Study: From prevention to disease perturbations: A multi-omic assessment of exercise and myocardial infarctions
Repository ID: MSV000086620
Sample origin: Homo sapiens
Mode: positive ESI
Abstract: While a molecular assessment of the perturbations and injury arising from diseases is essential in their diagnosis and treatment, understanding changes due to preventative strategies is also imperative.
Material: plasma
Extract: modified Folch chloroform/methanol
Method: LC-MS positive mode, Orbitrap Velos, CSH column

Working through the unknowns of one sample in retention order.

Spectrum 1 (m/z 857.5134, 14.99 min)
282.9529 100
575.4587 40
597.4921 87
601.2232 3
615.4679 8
Best ion formula, uncertain: C43H79NaO13P+. This scan alone may not settle the call.

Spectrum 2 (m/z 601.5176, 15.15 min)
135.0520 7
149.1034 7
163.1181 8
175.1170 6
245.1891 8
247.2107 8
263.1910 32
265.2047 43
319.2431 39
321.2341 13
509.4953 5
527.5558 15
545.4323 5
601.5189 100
Best ion formula, uncertain: C39H69O4+. This scan alone may not settle the call.

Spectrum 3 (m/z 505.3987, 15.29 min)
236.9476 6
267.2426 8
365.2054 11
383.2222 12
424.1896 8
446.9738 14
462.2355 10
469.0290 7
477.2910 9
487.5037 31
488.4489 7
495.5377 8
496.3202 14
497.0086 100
Likely siloxane background ion. This scan alone may not settle the call. Estimated probability 0.93.

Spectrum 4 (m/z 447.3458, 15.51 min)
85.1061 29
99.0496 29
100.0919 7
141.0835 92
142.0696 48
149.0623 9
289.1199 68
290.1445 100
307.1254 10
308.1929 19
Best ion formula, uncertain: C28H47O4+. This scan alone may not settle the call. Much of the strong signal is not assigned to this ion.

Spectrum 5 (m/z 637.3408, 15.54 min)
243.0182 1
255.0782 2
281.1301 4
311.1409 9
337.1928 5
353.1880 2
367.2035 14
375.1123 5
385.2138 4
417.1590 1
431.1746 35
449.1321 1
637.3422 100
Formula candidates: C34H55O7P2+ (95% of fragment height). If right, neutral C34H54O7P2, [M+H]+. Under C34H55O7P2+: assigned ions: 431.1746 C20H33O6P2+, 375.1123 C16H25O6P2+, 367.2035 C20H32O4P+, 353.1880 C19H30O4P+, 337.1928 C19H30O3P+, 311.1409 C16H24O4P+, 281.1301 C15H22O3P+, 255.0782 C12H16O4P+. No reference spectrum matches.

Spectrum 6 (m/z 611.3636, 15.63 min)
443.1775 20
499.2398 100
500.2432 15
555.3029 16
Best ion formula, uncertain: C40H52O3P+. Class: Benzene and substituted derivatives. Estimated probability 0.66.
Assigned peaks: 443.1775 C28H28O3P+; 499.2398 C32H36O3P+; 555.3029 C36H44O3P+ (loss of C4H8)
Ranked candidates for C40H51O3P [M+H]+: CC(C)(C)c1ccc(OP(Oc2ccc(-c3ccccc3)cc2)Oc2ccc(C(C)(C)C)cc2C(C)(C)C)c(C(C)(C)C)c1 (in silico) (0.10); not listed (0.90)

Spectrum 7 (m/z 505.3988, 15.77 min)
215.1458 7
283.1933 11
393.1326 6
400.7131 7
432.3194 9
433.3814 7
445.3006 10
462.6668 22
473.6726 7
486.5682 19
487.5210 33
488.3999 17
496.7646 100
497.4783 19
Likely siloxane background ion. This scan alone may not settle the call. Estimated probability 0.93.

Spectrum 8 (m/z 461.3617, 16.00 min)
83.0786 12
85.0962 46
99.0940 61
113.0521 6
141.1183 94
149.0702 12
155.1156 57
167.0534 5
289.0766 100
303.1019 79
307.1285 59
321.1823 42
The ion is C29H49O4+. This scan alone may not settle the call. Much of the strong signal is not assigned to this ion.
